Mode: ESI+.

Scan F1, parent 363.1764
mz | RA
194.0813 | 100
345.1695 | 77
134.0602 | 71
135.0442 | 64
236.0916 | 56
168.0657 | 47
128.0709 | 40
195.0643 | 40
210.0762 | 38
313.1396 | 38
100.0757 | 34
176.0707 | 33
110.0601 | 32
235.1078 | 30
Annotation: Fragments: 194.0813 C10H12NO3+, 134.0602 C8H8NO+. Likely formula C15H26N2O8 ([M+H]+, ion C15H27N2O8+). Likely class: Organooxygen compounds. tR 1.5 min.
Possible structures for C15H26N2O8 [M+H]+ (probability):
  COC(=O)C1(OC)CC(O)C(NC(C)=O)C(C(NC(C)=O)C(C)O)O1 (in silico) 0.14
  other 0.86

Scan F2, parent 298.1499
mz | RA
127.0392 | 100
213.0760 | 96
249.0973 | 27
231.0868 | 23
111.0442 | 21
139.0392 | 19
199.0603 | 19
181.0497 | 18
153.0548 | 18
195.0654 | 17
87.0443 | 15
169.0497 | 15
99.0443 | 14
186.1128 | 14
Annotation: Likely formula C11H20O8 ([M+NH4]+, ion C11H24NO8+). tR 1.9 min.

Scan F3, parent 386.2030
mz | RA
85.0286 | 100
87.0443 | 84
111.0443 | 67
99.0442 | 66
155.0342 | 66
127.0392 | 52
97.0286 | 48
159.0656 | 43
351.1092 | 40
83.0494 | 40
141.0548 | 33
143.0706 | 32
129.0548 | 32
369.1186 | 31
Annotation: Low-mass fragments fit 155.0342 C7H7O4+, 111.0443 C6H7O2+, 99.0442 C5H7O2+, 87.0443 C4H7O2+, 85.0286 C4H5O2+. Ranked ion formulas (unconfirmed): C15H32NO10+ (87% of fragment height). tR 2.2 min.

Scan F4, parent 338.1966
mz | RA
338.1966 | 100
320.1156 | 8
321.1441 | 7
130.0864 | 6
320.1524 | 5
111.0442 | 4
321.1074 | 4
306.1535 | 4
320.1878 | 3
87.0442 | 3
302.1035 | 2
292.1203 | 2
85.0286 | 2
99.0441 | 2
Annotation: Tentative composition C18H28NO5+. This ion alone may not settle the call. tR 2.8 min.

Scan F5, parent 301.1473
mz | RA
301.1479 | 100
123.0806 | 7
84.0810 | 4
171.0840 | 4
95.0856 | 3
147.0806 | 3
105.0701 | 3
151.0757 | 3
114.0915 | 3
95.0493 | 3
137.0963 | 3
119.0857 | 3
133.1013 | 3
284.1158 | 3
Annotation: Low-mass fragments fit 151.0757 C9H11O2+, 123.0806 C8H11O+, 105.0701 C8H9+, 95.0856 C7H11+, 84.0810 C5H10N+. tR 3.5 min.

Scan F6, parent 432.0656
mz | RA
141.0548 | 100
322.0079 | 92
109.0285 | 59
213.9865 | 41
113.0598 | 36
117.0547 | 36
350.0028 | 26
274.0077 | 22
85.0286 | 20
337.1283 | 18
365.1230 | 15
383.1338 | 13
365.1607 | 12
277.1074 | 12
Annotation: Low-mass fragments fit 141.0548 C7H9O3+, 117.0547 C5H9O3+, 113.0598 C6H9O2+, 109.0285 C6H5O2+, 85.0286 C4H5O2+. tR 6.5 min.

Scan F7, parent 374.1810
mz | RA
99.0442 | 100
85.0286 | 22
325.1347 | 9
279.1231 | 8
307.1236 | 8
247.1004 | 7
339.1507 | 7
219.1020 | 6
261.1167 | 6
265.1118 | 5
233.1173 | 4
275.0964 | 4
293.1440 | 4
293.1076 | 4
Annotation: Likely formula C17H24O8 ([M+NH4]+, ion C17H28NO8+). A better scan would help confirm this. tR 6.8 min.

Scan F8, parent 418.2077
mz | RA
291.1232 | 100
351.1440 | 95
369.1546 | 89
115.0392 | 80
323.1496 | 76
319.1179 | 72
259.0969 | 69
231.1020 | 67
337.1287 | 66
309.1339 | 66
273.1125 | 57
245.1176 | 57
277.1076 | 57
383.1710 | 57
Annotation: Mass differences fit H2O + NH3 to 383.1710. Tentative composition C19H32NO9+. tR 7.4 min.

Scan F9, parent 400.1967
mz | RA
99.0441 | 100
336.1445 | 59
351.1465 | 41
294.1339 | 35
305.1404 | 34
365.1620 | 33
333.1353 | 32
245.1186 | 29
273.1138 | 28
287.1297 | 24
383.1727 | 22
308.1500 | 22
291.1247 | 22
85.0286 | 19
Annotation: Composition C19H30NO8+; not identified further. A better scan would help confirm this. tR 7.6 min.

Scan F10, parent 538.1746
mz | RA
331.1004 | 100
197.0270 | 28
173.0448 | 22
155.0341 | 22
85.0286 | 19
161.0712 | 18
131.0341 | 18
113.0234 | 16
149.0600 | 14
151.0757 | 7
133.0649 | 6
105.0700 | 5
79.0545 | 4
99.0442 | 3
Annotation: Ranked ion formulas (unconfirmed): C25H32NO10S+ (94% of fragment height). If C25H32NO10S+: peaks explained: 331.1004 C18H19O4S+, 197.0270 C9H9O3S+, 173.0448 C7H9O5+, 155.0341 C7H7O4+. tR 7.8 min.

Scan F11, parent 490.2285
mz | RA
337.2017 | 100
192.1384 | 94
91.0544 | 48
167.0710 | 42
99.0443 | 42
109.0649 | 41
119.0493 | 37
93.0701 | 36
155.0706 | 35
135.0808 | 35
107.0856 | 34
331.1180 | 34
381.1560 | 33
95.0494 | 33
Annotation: Fragment formulas: 337.2017 C19H29O5+, 192.1384 C12H18NO+, 167.0710 C9H11O3+, 91.0544 C7H7+. Tentative composition C22H36NO11+. tR 7.9 min.

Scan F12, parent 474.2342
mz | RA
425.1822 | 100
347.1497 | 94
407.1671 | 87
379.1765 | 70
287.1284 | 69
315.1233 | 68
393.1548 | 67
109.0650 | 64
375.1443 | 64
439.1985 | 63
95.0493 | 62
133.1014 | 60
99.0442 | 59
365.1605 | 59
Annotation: Mass differences fit H2O + NH3 to 439.1985. Main product ions: 425.1822 C21H29O9+, 379.1765 C20H27O7+, 347.1497 C19H23O6+. Tentative composition C22H36NO10+. tR 8.4 min.

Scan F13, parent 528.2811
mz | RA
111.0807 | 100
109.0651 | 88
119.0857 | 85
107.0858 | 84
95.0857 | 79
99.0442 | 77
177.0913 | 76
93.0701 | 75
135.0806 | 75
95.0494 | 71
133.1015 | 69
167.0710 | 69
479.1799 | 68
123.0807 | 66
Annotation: Assigned ions: 119.0857 C9H11+, 111.0807 C7H11O+, 109.0651 C7H9O+, 107.0858 C8H11+. Tentative composition C26H42NO10+. tR 8.7 min.

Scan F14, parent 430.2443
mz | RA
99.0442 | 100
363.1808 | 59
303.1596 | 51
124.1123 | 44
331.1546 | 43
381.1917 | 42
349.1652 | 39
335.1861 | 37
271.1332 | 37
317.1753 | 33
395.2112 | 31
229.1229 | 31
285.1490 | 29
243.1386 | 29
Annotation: Peaks explained: 363.1808 C20H27O6+, 303.1596 C18H23O4+, 99.0442 C5H7O2+. Tentative composition C21H36NO8+. tR 9.0 min.

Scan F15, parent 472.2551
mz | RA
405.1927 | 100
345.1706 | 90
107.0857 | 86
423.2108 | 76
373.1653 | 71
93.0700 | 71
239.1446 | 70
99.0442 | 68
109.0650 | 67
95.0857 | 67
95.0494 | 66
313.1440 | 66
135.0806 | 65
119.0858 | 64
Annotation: Tentative composition C23H38NO9+. This ion alone may not settle the call. tR 9.1 min.

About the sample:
Source given for the study: environmental samples
Acquired on: Q Exactive
Study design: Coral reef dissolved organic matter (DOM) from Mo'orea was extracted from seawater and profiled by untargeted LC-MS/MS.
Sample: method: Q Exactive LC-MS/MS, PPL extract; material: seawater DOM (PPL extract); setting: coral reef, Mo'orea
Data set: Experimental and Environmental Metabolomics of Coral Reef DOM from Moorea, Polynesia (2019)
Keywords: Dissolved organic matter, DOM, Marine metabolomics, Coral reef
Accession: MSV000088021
